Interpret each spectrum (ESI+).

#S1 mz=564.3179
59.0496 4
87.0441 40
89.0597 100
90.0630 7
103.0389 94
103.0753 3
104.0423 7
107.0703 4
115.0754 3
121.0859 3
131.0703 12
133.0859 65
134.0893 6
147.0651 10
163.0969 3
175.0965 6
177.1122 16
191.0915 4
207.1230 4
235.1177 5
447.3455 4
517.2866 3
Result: Ion formula probably C27H50NO9S+. The call may need more than this one scan. Estimated probability 0.75. Observed at 2.9 min.
Assigned peaks: 235.1177 = C10H19O6+; 191.0915 = C8H15O5+; 177.1122 = C8H17O4+; 175.0965 = C8H15O4+; 147.0651 = C6H11O4+; 131.0703 = C6H11O3+; 103.0389 = C4H7O3+; 89.0597 = C4H9O2+; 87.0441 = C4H7O2+; 59.0496 = C3H7O+

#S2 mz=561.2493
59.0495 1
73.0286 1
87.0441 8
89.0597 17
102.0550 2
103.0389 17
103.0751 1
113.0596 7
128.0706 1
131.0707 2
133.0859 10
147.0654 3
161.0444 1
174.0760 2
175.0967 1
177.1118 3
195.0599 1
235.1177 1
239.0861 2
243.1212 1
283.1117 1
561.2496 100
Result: Low-mass fragments fit 161.0444 C6H9O5+, 147.0654 C6H11O4+, 131.0707 C6H11O3+, 128.0706 C6H10NO2+, 113.0596 C6H9O2+, 103.0751 C5H11O2+, 103.0389 C4H7O3+, 102.0550 C4H8NO2+, 89.0597 C4H9O2+, 87.0441 C4H7O2+, 59.0495 C3H7O+. Commonly read as 89.0597 (polyethylene glycol unit), though other structures fit. Formula candidates: C21H41N2O15+ (94% of fragment height). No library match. Observed at 2.9 min.

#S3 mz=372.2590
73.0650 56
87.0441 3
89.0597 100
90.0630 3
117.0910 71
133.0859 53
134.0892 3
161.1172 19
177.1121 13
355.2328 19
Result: Likely CCOCCOCCOCCOCCOCCOCCOCCO (C16H34O8, [M+NH4]+). Estimated probability 0.73. Observed at 2.9 min.
Assigned peaks: 355.2328 = C16H35O8+ (loss of NH3); 177.1121 = C8H17O4+ (loss of C8H21NO4); 161.1172 = C8H17O3+; 117.0910 = C6H13O2+; 89.0597 = C4H9O2+; 73.0650 = C4H9O+
Candidates for C16H34O8 [M+NH4]+, with the chance of each: CCOCCOCCOCCOCCOCCOCCOCCO 0.73; none of these 0.27

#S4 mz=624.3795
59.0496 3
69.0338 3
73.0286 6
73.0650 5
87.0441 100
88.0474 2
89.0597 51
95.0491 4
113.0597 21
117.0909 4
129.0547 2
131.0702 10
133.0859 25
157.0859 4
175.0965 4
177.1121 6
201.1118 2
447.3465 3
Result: Ion formula probably C26H58NO15+. Another ion of the same compound would help confirm this. Estimated probability 0.88. Observed at 2.9 min.
Assigned peaks: 177.1121 = C8H17O4+; 131.0702 = C6H11O3+; 113.0597 = C6H9O2+; 95.0491 = C6H7O+; 89.0597 = C4H9O2+; 87.0441 = C4H7O2+; 73.0650 = C4H9O+; 73.0286 = C3H5O2+

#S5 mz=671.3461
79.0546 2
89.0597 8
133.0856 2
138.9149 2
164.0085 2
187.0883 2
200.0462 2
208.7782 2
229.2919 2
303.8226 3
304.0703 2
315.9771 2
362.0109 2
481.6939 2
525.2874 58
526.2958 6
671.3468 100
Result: Ion formula probably C28H56NaO16+. This scan alone may not settle the call. Estimated probability 0.71. Observed at 2.9 min.
Assigned peaks: 671.3468 = C28H56NaO16+ (precursor); 525.2874 = C22H46NaO12+ (loss of C6H10O4); 89.0597 = C4H9O2+

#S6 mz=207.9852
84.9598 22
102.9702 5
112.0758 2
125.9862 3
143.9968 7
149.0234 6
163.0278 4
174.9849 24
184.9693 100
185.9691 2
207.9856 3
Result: Likely inorganic or metal-containing ion. Estimated probability 0.80. Observed at 2.9 min.

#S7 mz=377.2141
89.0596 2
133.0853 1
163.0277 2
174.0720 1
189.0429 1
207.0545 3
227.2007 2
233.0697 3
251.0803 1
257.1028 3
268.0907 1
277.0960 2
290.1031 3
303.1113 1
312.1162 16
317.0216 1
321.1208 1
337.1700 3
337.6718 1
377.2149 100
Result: The ion is C16H34NaO8+. Another ion of the same compound would help confirm this. Observed at 2.9 min.

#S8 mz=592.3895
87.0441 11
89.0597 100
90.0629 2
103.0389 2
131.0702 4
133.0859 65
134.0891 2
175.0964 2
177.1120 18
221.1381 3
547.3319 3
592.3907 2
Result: Ion C26H58NO13+, likely [M+NH4]+ of C26H54O13; structure open. Estimated probability 0.77. Observed at 3.0 min.
Assigned peaks: 592.3907 = C26H58NO13+ (precursor); 177.1120 = C8H17O4+; 131.0702 = C6H11O3+; 89.0597 = C4H9O2+; 87.0441 = C4H7O2+
Candidates for C26H54O13 [M+NH4]+, with the chance of each: CCOCCOCCOCCOCCOCCOCCOCCOCCOCCOCCOCCOCCO 0.43; OCCOCCOCCOCCOCCOCCCCOCCOCCOCCOCCOCCOCCO 0.05; none of these 0.52

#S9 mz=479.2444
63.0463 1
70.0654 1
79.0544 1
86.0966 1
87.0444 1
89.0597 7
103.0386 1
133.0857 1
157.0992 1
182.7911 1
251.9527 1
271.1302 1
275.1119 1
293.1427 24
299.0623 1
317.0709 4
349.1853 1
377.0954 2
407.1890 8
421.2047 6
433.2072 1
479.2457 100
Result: Low-mass fragments fit 89.0597 C4H9O2+. Commonly read as 89.0597 (polyethylene glycol unit), though other structures fit. Formula: undetermined. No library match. Observed at 3.0 min.

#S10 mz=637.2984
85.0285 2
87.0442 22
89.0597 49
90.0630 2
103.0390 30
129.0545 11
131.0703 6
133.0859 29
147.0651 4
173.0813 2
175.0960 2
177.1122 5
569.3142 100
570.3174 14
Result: Low-mass fragments fit 131.0703 C6H11O3+, 129.0545 C6H9O3+, 103.0390 C4H7O3+, 89.0597 C4H9O2+, 87.0442 C4H7O2+. Commonly read as 89.0597 (polyethylene glycol unit), though other structures fit. Formula: undetermined. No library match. Observed at 3.0 min.

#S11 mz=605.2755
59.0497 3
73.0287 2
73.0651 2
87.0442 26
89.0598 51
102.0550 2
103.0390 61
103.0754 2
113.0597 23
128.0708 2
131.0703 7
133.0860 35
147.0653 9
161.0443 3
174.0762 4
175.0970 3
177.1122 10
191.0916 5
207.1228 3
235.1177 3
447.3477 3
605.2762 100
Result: Formula candidates: C23H45N2O16+ (97% of fragment height). If C23H45N2O16+: assigned ions: 235.1177 C10H19O6+, 207.1228 C9H19O5+, 191.0916 C8H15O5+, 177.1122 C8H17O4+, 175.0970 C8H15O4+, 174.0762 C7H12NO4+, 161.0443 C6H9O5+, 147.0653 C6H11O4+, 131.0703 C6H11O3+, 113.0597 C6H9O2+, 103.0754 C5H11O2+, 103.0390 C4H7O3+, 102.0550 C4H8NO2+, 89.0598 C4H9O2+, 87.0442 C4H7O2+, 59.0497 C3H7O+. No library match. Observed at 3.0 min.

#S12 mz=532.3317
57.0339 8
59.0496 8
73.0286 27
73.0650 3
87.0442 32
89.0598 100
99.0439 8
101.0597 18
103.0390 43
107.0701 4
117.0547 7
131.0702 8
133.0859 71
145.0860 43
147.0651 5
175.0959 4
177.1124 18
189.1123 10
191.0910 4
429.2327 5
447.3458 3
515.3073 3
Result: [M+NH4]+ of C23H46O12; best candidate, uncertain: CCOC(=O)CCOCCOCCOCCOCCOCCOCCOCCOCCOCCO. Estimated probability 0.63. Observed at 3.1 min.
Assigned peaks: 429.2327 = C18H37O11+ (loss of C5H13NO); 191.0910 = C8H15O5+; 189.1123 = C9H17O4+; 177.1124 = C8H17O4+; 147.0651 = C6H11O4+; 145.0860 = C7H13O3+; 131.0702 = C6H11O3+; 117.0547 = C5H9O3+; 103.0390 = C4H7O3+; 101.0597 = C5H9O2+; 99.0439 = C5H7O2+; 89.0598 = C4H9O2+; 87.0442 = C4H7O2+; 73.0286 = C3H5O2+; 59.0496 = C3H7O+; 57.0339 = C3H5O+
Candidates for C23H46O12 [M+NH4]+, with the chance of each: CCOC(=O)CCOCCOCCOCCOCCOCCOCCOCCOCCOCCO 0.63; OCCOCCOCCOCCOCCOCCOCCOCCOCCOCCOCC1CO1 0.06; none of these 0.31

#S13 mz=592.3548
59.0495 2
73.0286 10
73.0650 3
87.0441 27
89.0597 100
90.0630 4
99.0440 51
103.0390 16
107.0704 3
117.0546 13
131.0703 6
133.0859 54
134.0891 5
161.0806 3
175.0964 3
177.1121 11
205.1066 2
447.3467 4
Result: Ion C25H54NO14+, likely [M+NH4]+ of C25H50O14; structure open. Estimated probability 0.81. Observed at 3.1 min.
Assigned peaks: 177.1121 = C8H17O4+; 131.0703 = C6H11O3+; 117.0546 = C5H9O3+; 103.0390 = C4H7O3+; 99.0440 = C5H7O2+; 89.0597 = C4H9O2+; 87.0441 = C4H7O2+; 73.0286 = C3H5O2+
Candidates for C25H50O14 [M+NH4]+, with the chance of each: O=C(O)CCOCCOCCOCCOCCOCCOCCOCCOCCOCCOCCOCCO 0.13; O=COCCOCCOCCOCCOCCOCCOCCOCCOCCOCCOCCOCCO (in silico) 0.12; COC(=O)COCCOCCOCCOCCOCCOCCOCCOCCOCCOCCOCCO 0.09; none of these 0.66

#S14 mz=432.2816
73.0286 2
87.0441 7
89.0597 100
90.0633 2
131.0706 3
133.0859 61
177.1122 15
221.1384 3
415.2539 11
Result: Likely Nonaethylene glycol, OCCOCCOCCOCCOCCOCCOCCOCCOCCO (C18H38O10, [M+NH4]+). Estimated probability 0.88. Observed at 3.1 min.
Assigned peaks: 415.2539 = C18H39O10+ (loss of NH3); 177.1122 = C8H17O4+; 89.0597 = C4H9O2+; 87.0441 = C4H7O2+
Candidates for C18H38O10 [M+NH4]+, with the chance of each: Nonaethylene glycol, OCCOCCOCCOCCOCCOCCOCCOCCOCCO 0.88; none of these 0.12

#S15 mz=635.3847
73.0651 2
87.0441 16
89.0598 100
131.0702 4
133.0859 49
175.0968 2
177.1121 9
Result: Likely HO-PEG14-OH, OCCOCCOCCOCCOCCOCCOCCOCCOCCOCCOCCOCCOCCOCCO (C28H58O15, [M+H]+). Likely class: Organooxygen compounds. Estimated probability 0.83. Observed at 3.1 min.
Assigned peaks: 177.1121 = C8H17O4+; 131.0702 = C6H11O3+; 89.0598 = C4H9O2+; 87.0441 = C4H7O2+
Candidates for C28H58O15 [M+H]+, with the chance of each: HO-PEG14-OH, OCCOCCOCCOCCOCCOCCOCCOCCOCCOCCOCCOCCOCCOCCO 0.83; none of these 0.17

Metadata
Sample origin: Homo sapiens
Instrument: Q Exactive
Study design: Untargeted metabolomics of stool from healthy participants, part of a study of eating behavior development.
Method: C18 RP-UHPLC, Q Exactive, positive mode
Material: stool
Extract: ethanol-water (9:1)
Clinical group: healthy
Dataset: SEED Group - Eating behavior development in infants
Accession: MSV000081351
